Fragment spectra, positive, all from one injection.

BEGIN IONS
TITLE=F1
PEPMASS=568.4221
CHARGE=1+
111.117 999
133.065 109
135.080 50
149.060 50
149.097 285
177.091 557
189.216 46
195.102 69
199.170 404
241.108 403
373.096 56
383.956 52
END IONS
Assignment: Small ions: 149.097 C10H13O+, 111.117 C8H15+. Elutes at 700 s.

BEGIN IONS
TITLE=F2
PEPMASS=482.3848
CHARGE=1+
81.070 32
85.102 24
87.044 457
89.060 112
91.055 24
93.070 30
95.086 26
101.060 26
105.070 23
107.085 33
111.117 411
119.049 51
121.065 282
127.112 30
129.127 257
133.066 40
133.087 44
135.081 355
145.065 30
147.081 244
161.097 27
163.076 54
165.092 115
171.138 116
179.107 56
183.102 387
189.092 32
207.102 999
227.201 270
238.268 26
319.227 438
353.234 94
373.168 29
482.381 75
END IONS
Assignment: Small ions: 171.138 C10H19O2+, 165.092 C10H13O2+, 135.081 C9H11O+, 129.127 C8H17O+, 121.065 C8H9O+, 111.117 C8H15+, 89.060 C4H9O2+, 87.044 C4H7O2+. Elutes at 701 s.

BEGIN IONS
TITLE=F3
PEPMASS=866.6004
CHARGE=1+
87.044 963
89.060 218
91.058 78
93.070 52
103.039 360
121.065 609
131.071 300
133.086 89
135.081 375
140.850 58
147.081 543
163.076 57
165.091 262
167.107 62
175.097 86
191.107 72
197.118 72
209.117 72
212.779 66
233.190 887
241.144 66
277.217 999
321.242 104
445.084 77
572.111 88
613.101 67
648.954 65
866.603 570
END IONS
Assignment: Small ions: 167.107 C10H15O2+, 165.091 C10H13O2+, 135.081 C9H11O+, 133.086 C6H13O3+, 131.071 C6H11O3+, 121.065 C8H9O+, 103.039 C4H7O3+, 93.070 C7H9+, 89.060 C4H9O2+, 87.044 C4H7O2+. Elutes at 712 s.

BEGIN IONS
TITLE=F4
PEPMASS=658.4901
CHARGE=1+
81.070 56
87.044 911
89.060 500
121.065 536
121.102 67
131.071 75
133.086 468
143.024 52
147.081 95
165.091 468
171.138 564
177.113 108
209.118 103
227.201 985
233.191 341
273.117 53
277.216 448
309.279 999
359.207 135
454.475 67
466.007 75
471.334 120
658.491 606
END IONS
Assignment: Small ions: 171.138 C10H19O2+, 133.086 C6H13O3+, 121.102 C9H13+, 121.065 C8H9O+, 89.060 C4H9O2+, 87.044 C4H7O2+, 81.070 C6H9+. Elutes at 691 s.

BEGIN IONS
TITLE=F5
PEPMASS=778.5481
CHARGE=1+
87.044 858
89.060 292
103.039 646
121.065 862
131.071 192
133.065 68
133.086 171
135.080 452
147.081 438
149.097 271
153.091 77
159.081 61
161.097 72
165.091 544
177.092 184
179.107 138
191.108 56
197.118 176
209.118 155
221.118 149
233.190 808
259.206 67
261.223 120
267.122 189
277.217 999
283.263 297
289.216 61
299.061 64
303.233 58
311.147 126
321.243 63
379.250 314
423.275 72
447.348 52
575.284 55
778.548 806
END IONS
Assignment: Small ions: 165.091 C10H13O2+, 153.091 C9H13O2+, 149.097 C10H13O+, 135.080 C9H11O+, 133.086 C6H13O3+, 131.071 C6H11O3+, 121.065 C8H9O+, 103.039 C4H7O3+, 89.060 C4H9O2+, 87.044 C4H7O2+. Elutes at 714 s.

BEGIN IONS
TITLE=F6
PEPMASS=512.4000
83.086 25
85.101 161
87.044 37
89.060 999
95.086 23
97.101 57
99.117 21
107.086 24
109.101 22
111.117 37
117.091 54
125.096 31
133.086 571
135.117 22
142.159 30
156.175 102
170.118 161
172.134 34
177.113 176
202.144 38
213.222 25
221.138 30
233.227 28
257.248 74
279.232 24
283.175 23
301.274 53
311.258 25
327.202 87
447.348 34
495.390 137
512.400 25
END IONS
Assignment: Small ions: 170.118 C9H16NO2+, 156.175 C10H22N+, 133.086 C6H13O3+, 117.091 C6H13O2+, 97.101 C7H13+, 89.060 C4H9O2+, 85.101 C6H13+. Elutes at 653 s.

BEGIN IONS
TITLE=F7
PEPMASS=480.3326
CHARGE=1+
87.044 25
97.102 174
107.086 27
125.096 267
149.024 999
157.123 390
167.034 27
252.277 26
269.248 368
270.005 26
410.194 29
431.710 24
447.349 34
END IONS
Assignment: Small ions: 157.123 C9H17O2+, 125.096 C8H13O+, 97.102 C7H13+. Elutes at 670 s.

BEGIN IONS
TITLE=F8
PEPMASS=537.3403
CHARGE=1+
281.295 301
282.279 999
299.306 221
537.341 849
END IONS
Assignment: Not annotated. Elutes at 649 s.

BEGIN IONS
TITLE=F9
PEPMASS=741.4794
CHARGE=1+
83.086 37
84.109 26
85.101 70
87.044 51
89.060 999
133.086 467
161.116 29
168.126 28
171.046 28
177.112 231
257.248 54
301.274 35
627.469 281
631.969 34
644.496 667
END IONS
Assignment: Small ions: 133.086 C6H13O3+, 89.060 C4H9O2+, 87.044 C4H7O2+, 85.101 C6H13+. Elutes at 717 s.

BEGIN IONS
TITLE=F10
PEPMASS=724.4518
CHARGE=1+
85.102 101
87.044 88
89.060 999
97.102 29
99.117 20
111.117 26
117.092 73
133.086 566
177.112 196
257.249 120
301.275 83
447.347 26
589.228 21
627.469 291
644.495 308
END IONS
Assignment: Small ions: 133.086 C6H13O3+, 89.060 C4H9O2+, 87.044 C4H7O2+, 85.102 C6H13+. Elutes at 718 s.

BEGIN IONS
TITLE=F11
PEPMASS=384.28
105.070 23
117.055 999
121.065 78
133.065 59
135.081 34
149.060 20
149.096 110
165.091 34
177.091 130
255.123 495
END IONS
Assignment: Small ions: 149.096 C10H13O+, 121.065 C8H9O+, 117.055 C5H9O3+. Elutes at 655 s.

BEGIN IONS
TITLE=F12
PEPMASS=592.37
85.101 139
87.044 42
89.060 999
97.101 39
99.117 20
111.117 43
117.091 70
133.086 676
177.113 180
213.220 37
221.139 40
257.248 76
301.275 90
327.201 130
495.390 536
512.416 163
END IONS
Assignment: Small ions: 133.086 C6H13O3+, 117.091 C6H13O2+, 89.060 C4H9O2+, 85.101 C6H13+. Elutes at 716 s.

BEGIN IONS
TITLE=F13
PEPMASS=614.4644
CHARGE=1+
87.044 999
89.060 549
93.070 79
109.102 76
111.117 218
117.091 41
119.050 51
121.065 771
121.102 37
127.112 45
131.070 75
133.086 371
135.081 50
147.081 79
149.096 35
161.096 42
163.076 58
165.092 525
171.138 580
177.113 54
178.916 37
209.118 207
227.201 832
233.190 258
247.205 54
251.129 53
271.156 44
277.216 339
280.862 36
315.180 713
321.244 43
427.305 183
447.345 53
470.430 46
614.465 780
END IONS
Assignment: Small ions: 171.138 C10H19O2+, 165.092 C10H13O2+, 133.086 C6H13O3+, 131.070 C6H11O3+, 121.065 C8H9O+, 111.117 C8H15+, 109.102 C8H13+, 93.070 C7H9+, 89.060 C4H9O2+, 87.044 C4H7O2+. Elutes at 693 s.

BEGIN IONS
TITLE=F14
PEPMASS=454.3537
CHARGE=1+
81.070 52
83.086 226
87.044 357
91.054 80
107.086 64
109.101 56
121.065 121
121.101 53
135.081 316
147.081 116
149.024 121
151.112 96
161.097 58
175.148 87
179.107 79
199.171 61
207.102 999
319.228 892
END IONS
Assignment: Small ions: 151.112 C10H15O+, 135.081 C9H11O+, 121.065 C8H9O+, 109.101 C8H13+, 107.086 C8H11+, 91.054 C7H7+, 87.044 C4H7O2+, 83.086 C6H11+, 81.070 C6H9+. Elutes at 672 s.

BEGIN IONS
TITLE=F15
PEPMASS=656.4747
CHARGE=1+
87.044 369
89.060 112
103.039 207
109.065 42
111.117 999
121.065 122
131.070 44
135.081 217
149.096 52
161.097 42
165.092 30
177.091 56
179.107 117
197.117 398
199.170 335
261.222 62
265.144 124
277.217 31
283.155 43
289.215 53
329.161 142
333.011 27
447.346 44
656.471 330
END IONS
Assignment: Small ions: 149.096 C10H13O+, 135.081 C9H11O+, 121.065 C8H9O+, 111.117 C8H15+, 103.039 C4H7O3+, 89.060 C4H9O2+, 87.044 C4H7O2+. Elutes at 695 s.

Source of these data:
Source given for the study: environmental samples
Acquired on: Q Exactive
Sample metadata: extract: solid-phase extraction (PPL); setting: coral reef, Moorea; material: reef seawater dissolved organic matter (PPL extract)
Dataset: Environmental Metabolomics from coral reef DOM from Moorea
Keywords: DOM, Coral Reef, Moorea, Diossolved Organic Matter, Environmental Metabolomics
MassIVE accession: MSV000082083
